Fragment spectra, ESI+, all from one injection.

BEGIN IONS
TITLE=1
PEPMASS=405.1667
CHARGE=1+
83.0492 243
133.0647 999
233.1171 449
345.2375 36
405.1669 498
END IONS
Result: Tentative composition C23H26NaO5+. This scan alone may not settle the call. Confidence 0.70. It comes off at 336 s.
Peak formulas, by exact mass: 83.0492 = C5H7O+; 133.0647 = C9H9O+; 233.1171 = C14H17O3+; 405.1669 = precursor
Candidates for C23H26O5 [M+Na]+, with the chance of each: COc1ccc(C2CC(=O)c3c(OC)cc(OC)c(CC=C(C)C)c3O2)cc1 (0.13); something else (0.87)

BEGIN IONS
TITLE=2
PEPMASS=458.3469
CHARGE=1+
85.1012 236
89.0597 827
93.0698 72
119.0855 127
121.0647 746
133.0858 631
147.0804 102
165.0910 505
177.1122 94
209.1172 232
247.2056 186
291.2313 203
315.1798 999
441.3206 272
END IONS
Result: Tentatively CCCCCCCCCc1ccc(OCCOCCOCCOCCOCCO)cc1 or a related isomer (C25H44O6, [M+NH4]+). Confidence 0.51. It comes off at 337 s.
Peak formulas, by exact mass: 85.1012 = C6H13+; 93.0698 = C7H9+; 119.0855 = C9H11+; 121.0647 = C8H9O+; 147.0804 = C10H11O+; 165.0910 = C10H13O2+; 209.1172 = C12H17O3+; 247.2056 = C17H27O+; 315.1798 = C16H27O6+; 441.3206 = C25H45O6+ (loss of NH3)
Candidates for C25H44O6 [M+NH4]+, with the chance of each: CCCCCCC(C)(C)c1ccc(OCCOCCOCCOCCOCCO)cc1 (0.28); CCCCCCCCCc1ccc(OCCOCCOCCOCCOCCO)cc1 (0.14); something else (0.58)

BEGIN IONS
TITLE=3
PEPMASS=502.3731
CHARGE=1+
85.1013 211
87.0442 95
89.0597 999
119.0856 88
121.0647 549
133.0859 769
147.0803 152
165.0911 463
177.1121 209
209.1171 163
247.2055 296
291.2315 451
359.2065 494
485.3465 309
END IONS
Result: Tentatively CCCCCCCCCc1ccc(OCCOCCOCCOCCOCCOCCO)cc1 or a related isomer (C27H48O7, [M+NH4]+). Confidence 0.51. It comes off at 337 s.
Peak formulas, by exact mass: 85.1013 = C6H13+; 87.0442 = C4H7O2+; 119.0856 = C9H11+; 121.0647 = C8H9O+; 147.0803 = C10H11O+; 165.0911 = C10H13O2+; 209.1171 = C12H17O3+; 247.2055 = C17H27O+; 359.2065 = C18H31O7+; 485.3465 = C27H49O7+ (loss of NH3)
Candidates for C27H48O7 [M+NH4]+, with the chance of each: CCCCCCC(C)(C)c1ccc(OCCOCCOCCOCCOCCOCCO)cc1 (0.21); CCCCCCCCCc1ccc(OCCOCCOCCOCCOCCOCCO)cc1 (0.14); something else (0.65)

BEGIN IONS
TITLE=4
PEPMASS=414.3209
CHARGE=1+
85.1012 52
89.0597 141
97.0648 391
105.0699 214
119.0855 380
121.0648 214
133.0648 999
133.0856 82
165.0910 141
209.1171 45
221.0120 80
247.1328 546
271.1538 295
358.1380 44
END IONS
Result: Likely formula C23H40O5 ([M+NH4]+, ion C23H44NO5+). Confidence 0.99. It comes off at 338 s.
Peak formulas, by exact mass: 85.1012 = C6H13+; 97.0648 = C6H9O+; 105.0699 = C8H9+; 119.0855 = C9H11+; 121.0648 = C8H9O+; 133.0648 = C9H9O+; 165.0910 = C10H13O2+; 209.1171 = C12H17O3+; 271.1538 = C14H23O5+
Candidates for C23H40O5 [M+NH4]+, with the chance of each: nonoxynol 4, CCCCCCCCCc1ccc(OCCOCCOCCOCCO)cc1 (0.28); CCCCCCC(C)(C)c1ccc(OCCOCCOCCOCCO)cc1 (0.24); something else (0.48)

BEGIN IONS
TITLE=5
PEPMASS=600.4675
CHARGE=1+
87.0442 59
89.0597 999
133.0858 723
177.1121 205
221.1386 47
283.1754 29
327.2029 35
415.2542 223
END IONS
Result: Likely Polidocanol, CCCCCCCCCCCCOCCOCCOCCOCCOCCOCCOCCOCCOCCO or a close isomer (C30H62O10, [M+NH4]+). Confidence 0.86. It comes off at 339 s.
Peak formulas, by exact mass: 87.0442 = C4H7O2+; 89.0597 = C4H9O2+; 133.0858 = C6H13O3+; 177.1121 = C8H17O4+; 221.1386 = C10H21O5+; 415.2542 = C18H39O10+
Candidates for C30H62O10 [M+NH4]+, with the chance of each: Polidocanol, CCCCCCCCCCCCOCCOCCOCCOCCOCCOCCOCCOCCOCCO (0.86); something else (0.14)

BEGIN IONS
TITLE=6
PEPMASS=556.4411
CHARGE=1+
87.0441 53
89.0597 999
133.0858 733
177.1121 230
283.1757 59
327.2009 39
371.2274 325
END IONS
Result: Likely Octaethylene glycol monododecyl ether, CCCCCCCCCCCCOCCOCCOCCOCCOCCOCCOCCOCCO or a close isomer (C28H58O9, [M+NH4]+). Confidence 0.71. It comes off at 340 s.
Peak formulas, by exact mass: 87.0441 = C4H7O2+; 89.0597 = C4H9O2+; 133.0858 = C6H13O3+; 177.1121 = C8H17O4+; 283.1757 = C12H27O7+; 371.2274 = C16H35O9+
Candidates for C28H58O9 [M+NH4]+, with the chance of each: Octaethylene glycol monododecyl ether, CCCCCCCCCCCCOCCOCCOCCOCCOCCOCCOCCOCCO (0.71); something else (0.29)

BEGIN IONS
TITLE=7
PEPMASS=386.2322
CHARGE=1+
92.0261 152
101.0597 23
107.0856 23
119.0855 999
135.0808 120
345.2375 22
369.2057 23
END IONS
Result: Tentative composition C23H32NO4+. This ion alone may not settle the call. Confidence 0.60. It comes off at 340 s.
Peak formulas, by exact mass: 92.0261 = C6H4O+•; 119.0855 = C9H11+; 135.0808 = C9H11O+

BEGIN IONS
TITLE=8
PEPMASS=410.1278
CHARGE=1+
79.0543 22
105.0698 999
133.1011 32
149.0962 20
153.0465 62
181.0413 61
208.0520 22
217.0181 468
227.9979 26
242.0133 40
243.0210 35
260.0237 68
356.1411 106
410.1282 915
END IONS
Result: Likely formula C21H25Cl2NO3 ([M+H]+, ion C21H26Cl2NO3+). Confidence 0.87. It comes off at 341 s.
Peak formulas, by exact mass: 105.0698 = C8H9+; 153.0465 = C9H10Cl+; 181.0413 = C10H10ClO+; 217.0181 = C10H11Cl2O+; 260.0237 = C11H12Cl2NO2+; 356.1411 = C21H23ClNO2+ (loss of H3ClO); 410.1282 = precursor

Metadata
Source: Homo sapiens
MS platform: Q Exactive
Method: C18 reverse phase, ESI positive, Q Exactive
Extract: methanol-water (1:1)
Clinical group: no disease reported
Material: tooth powder
Study: phase2 1000 teeth
